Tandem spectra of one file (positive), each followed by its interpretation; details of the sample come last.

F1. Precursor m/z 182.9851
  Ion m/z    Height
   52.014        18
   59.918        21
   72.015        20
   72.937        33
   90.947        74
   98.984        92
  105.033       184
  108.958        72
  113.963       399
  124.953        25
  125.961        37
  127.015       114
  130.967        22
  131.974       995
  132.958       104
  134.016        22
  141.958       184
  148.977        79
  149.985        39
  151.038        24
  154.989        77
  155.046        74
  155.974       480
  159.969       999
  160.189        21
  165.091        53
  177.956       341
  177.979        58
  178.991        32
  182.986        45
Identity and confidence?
Likely inorganic or metal-containing ion. Estimated probability 0.80. Eluted at 49 s.

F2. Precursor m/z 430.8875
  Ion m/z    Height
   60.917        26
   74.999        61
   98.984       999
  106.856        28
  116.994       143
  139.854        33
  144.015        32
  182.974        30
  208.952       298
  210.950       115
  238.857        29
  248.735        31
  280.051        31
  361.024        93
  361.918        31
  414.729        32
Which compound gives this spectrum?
Likely inorganic or metal-containing ion. Estimated probability 0.80. Eluted at 21 s.

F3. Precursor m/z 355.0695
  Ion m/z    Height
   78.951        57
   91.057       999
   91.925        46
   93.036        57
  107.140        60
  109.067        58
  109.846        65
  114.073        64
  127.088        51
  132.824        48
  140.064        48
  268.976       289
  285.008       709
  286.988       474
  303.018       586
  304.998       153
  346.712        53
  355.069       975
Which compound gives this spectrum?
Likely inorganic or metal-containing ion. A better scan would help confirm this. Estimated probability 0.78. Eluted at 24 s.

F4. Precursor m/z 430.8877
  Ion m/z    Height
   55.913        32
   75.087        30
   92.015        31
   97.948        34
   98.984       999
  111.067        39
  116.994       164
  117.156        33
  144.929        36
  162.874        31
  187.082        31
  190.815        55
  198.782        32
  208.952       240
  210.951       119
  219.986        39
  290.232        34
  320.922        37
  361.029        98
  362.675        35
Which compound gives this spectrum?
Likely inorganic or metal-containing ion. Estimated probability 0.80. Eluted at 32 s.

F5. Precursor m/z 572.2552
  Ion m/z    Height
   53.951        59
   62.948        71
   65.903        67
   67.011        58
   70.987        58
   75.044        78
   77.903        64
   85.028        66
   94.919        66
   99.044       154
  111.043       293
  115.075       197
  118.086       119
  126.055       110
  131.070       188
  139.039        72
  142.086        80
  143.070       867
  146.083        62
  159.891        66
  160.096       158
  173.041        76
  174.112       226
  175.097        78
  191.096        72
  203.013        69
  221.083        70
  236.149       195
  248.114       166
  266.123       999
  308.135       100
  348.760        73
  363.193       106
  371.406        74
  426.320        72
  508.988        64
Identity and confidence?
Best ion formula, uncertain: C23H42NO15+. Estimated probability 0.67. Eluted at 61 s.
Assigned peaks: 75.044 C3H7O2+ | 85.028 C4H5O2+ | 99.044 C5H7O2+ | 111.043 C6H7O2+ | 115.075 C6H11O2+ | 118.086 C5H12NO2+ | 126.055 C6H8NO2+ | 131.070 C6H11O3+ | 139.039 C7H7O3+ | 142.086 C7H12NO2+ | 143.070 C7H11O3+ | 160.096 C7H14NO3+ | 174.112 C8H16NO3+ | 236.149 C10H22NO5+ | 266.123 C10H20NO7+

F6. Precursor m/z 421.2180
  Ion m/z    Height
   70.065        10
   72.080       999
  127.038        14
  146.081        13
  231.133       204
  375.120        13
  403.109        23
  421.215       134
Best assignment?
Low-mass fragments fit 72.080 C4H10N+. Ranked ion formulas (unconfirmed): C18H33N2O9+ (87% of fragment height); C19H37N2O4S2+ (87% of fragment height). Eluted at 60 s.

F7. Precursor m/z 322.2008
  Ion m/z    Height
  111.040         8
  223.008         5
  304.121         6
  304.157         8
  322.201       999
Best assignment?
Best ion formula, uncertain: C18H28NO4+. Eluted at 47 s.

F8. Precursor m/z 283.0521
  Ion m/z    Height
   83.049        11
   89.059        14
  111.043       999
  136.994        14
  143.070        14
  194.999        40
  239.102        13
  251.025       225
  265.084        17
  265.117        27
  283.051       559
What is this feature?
Precursor loses CH4O to 251.025. Ranked ion formulas (unconfirmed): C17H12ClO2+ (75% of fragment height). Eluted at 65 s.

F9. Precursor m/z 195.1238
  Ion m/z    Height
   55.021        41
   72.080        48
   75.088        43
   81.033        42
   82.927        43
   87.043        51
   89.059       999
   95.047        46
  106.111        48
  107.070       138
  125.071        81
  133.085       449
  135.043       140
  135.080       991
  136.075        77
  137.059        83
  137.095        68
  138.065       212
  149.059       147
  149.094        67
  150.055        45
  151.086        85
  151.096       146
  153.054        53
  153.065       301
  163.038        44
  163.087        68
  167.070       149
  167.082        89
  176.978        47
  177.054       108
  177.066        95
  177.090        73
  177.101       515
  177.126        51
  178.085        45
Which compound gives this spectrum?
Low-mass fragments fit 151.096 C6H15O4+, 151.086 C8H11N2O+, 138.065 C6H8N3O+, 137.095 C9H13O+, 136.075 C8H10NO+, 135.080 C9H11O+, 133.085 C6H13O3+, 125.071 C6H9N2O+, 107.070 C4H11O3+, 89.059 C4H9O2+. Eluted at 66 s.

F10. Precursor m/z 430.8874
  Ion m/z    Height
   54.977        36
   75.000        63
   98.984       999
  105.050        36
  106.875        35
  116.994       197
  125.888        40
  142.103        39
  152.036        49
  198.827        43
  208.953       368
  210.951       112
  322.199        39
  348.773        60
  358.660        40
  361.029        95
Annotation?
Likely inorganic or metal-containing ion. Estimated probability 0.80. Eluted at 20 s.

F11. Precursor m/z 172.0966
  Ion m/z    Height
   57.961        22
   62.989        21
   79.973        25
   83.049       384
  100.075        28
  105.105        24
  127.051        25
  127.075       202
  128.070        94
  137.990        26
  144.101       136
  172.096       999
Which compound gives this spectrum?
Ion C8H14NO3+, likely [M+H]+ of C8H13NO3; structure open. Estimated probability 0.84. Eluted at 30 s.
Assigned peaks: 83.049 C5H7O+ | 100.075 C5H10NO+ | 127.075 C7H11O2+ | 128.070 C6H10NO2+ | 144.101 C7H14NO2+ | 172.096 precursor
Ranked candidates for C8H13NO3 [M+H]+: 1,4-dioxa-8-azaspiro[4.5]decane-8-carbaldehyde, O=CN1CCC2(CC1)OCCO2, p=0.36 | 1,4-dioxa-9-azaspiro[4.5]decane-9-carbaldehyde, O=CN1CCCC2(C1)OCCO2, p=0.07 | not listed, p=0.57

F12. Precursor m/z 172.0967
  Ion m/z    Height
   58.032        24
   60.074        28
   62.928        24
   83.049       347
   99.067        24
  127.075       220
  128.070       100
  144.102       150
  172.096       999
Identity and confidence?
Ion C8H14NO3+, likely [M+H]+ of C8H13NO3; structure open. Estimated probability 0.84. Eluted at 32 s.
Assigned peaks: 83.049 C5H7O+ | 127.075 C7H11O2+ | 128.070 C6H10NO2+ | 144.102 C7H14NO2+ | 172.096 precursor
Ranked candidates for C8H13NO3 [M+H]+: 1,4-dioxa-8-azaspiro[4.5]decane-8-carbaldehyde, O=CN1CCC2(CC1)OCCO2, p=0.36 | 1,4-dioxa-9-azaspiro[4.5]decane-9-carbaldehyde, O=CN1CCCC2(C1)OCCO2, p=0.07 | not listed, p=0.57

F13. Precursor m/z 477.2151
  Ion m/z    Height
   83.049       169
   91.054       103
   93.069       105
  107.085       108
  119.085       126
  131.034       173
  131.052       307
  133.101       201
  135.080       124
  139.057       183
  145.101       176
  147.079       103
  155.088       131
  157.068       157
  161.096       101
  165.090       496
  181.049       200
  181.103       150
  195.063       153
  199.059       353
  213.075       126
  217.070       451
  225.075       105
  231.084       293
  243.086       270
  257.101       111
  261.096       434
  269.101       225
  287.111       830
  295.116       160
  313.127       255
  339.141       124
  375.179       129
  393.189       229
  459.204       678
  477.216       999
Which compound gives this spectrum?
Precursor loses H2O to 459.204. Low-mass fragments fit 145.101 C11H13+, 135.080 C9H11O+, 133.101 C10H13+, 131.034 C5H7O4+, 119.085 C9H11+, 107.085 C8H11+, 93.069 C7H9+, 91.054 C7H7+, 83.049 C5H7O+. Ranked ion formulas (unconfirmed): C22H37O9S+ (95% of fragment height). Eluted at 56 s.

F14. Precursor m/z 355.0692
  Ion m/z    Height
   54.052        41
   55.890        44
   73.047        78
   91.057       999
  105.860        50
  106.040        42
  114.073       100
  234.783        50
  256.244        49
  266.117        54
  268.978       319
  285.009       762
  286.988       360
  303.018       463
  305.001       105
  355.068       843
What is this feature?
Likely inorganic or metal-containing ion. A better scan would help confirm this. Estimated probability 0.78. Eluted at 23 s.

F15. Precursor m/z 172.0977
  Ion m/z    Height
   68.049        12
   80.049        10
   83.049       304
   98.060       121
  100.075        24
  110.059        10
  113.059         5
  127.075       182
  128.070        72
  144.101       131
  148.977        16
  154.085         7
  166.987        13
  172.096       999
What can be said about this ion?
Precursor loses CO to 144.101. Low-mass fragments fit 144.101 C7H14NO2+, 128.070 C6H10NO2+, 127.075 C7H11O2+, 100.075 C5H10NO+, 98.060 C5H8NO+, 83.049 C5H7O+. Eluted at 45 s.

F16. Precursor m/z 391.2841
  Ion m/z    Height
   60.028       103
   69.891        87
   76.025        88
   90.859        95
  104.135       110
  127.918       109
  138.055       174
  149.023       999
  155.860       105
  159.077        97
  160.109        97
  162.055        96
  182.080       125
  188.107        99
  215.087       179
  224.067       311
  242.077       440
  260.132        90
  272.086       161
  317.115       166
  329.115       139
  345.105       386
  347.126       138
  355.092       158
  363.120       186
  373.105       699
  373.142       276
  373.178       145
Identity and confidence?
Best ion formula, uncertain: C24H39O4+. Eluted at 62 s.

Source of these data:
MS platform: LTQ Orbitrap Elite
Study design: Marine dissolved organic matter was collected from a pier over a diel cycle in 2022 and profiled by non-targeted LC-MS/MS in positive mode.
Preparation in this study: Seawater dissolved organic matter extracted by PPL solid-phase extraction; DDA LC-MS/MS in positive mode on an LTQ Orbitrap Elite.
This injection: run type: standard; method: positive mode DDA LC-MS/MS, LTQ Orbitrap Elite
Study: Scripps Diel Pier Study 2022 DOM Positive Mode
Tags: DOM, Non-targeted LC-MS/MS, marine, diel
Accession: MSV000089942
